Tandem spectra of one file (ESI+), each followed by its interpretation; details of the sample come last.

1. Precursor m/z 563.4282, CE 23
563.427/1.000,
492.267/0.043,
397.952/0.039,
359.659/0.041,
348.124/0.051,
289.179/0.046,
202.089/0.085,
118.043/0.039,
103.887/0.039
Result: Ion formula probably C32H60NaO6+. This ion alone may not settle the call. The spectrum may be mixed. tR 27.7 min.

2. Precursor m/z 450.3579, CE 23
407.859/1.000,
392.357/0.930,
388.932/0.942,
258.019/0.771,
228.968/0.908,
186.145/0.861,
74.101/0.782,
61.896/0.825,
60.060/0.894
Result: Ion formula probably C27H48NO4+. A better scan would help confirm this. Some main peaks are unassigned, so the spectrum may be mixed. tR 27.8 min.

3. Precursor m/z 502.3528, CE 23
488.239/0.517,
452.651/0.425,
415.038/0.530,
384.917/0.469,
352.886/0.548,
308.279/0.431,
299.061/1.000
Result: Likely siloxane background ion. A better scan would help confirm this. (p = 0.93) The spectrum may be mixed. tR 27.8 min.

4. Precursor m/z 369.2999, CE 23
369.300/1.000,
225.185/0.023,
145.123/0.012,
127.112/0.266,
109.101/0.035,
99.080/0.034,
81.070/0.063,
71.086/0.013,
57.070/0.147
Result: Ion formula probably C22H41O4+. tR 27.8 min.
Peak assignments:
- m/z 369.300 C22H41O4+ precursor
- m/z 225.185 C14H25O2+
- m/z 145.123 C8H17O2+
- m/z 127.112 C8H15O+
- m/z 109.101 C8H13+
- m/z 99.080 C6H11O+
- m/z 81.070 C6H9+
- m/z 71.086 C5H11+
- m/z 57.070 C4H9+

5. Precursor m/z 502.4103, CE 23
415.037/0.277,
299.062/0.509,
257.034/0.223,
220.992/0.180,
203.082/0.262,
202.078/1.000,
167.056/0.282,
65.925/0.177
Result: Likely siloxane background ion. (p = 0.95). tR 27.8 min.

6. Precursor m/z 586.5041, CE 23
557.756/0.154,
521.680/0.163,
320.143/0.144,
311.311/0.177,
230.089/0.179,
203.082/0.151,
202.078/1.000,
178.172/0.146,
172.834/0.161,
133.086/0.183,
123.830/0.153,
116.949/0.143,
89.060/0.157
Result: Formula: undetermined. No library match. tR 27.9 min.

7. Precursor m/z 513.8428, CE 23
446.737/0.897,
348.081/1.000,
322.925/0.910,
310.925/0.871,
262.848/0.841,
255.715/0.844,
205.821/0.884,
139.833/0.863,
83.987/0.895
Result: Likely inorganic or metal-containing ion. (p = 0.65). tR 27.9 min.

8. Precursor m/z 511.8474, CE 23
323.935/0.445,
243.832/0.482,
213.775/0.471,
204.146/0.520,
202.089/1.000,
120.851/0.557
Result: Likely inorganic or metal-containing ion. (p = 0.65). tR 27.9 min.

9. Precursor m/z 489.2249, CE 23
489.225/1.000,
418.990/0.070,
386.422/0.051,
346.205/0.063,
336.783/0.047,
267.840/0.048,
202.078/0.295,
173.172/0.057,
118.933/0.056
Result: Tentative formulas, best first: C23H38O9P+ (36% of fragment height). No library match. tR 28.1 min.

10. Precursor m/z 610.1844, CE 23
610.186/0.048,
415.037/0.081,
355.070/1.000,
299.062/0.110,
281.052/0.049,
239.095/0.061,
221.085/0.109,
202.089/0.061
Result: Likely siloxane background ion. (p = 0.95). tR 28.2 min.

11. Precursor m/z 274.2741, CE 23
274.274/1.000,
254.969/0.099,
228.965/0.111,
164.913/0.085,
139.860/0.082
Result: Ion formula probably C16H36NO2+. tR 28.2 min.

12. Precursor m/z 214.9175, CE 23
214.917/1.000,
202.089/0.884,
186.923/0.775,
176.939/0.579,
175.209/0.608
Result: Likely inorganic or metal-containing ion. A better scan would help confirm this. (p = 0.78). tR 28.3 min.

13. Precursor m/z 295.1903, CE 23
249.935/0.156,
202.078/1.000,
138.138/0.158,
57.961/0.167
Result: Ion formula probably C17H27O4+. Some main peaks are unassigned, so the spectrum may be mixed. tR 28.4 min.

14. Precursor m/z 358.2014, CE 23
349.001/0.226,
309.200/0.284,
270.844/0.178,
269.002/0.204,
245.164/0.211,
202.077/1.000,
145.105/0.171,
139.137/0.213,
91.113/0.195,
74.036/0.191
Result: Ion formula probably C21H28NO4+. A better scan would help confirm this. Some main peaks are unassigned, so the spectrum may be mixed. tR 28.4 min.

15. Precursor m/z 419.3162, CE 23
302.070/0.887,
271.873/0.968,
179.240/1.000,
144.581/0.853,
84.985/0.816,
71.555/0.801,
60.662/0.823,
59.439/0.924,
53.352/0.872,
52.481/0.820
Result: Ion formula probably C26H43O4+. A better scan would help confirm this. Some main peaks are unassigned, so the spectrum may be mixed. The spectrum may be mixed. tR 28.4 min.

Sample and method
Sample origin: Homo sapiens
Acquired on: Thermo Orbitrap Exploris 240
Time: 48 hours post infection
Treatment: HCMV infection (TB40/E-GFP)
Material: cultured fibroblast cells
Strain: HFF-hTERT fibroblasts
This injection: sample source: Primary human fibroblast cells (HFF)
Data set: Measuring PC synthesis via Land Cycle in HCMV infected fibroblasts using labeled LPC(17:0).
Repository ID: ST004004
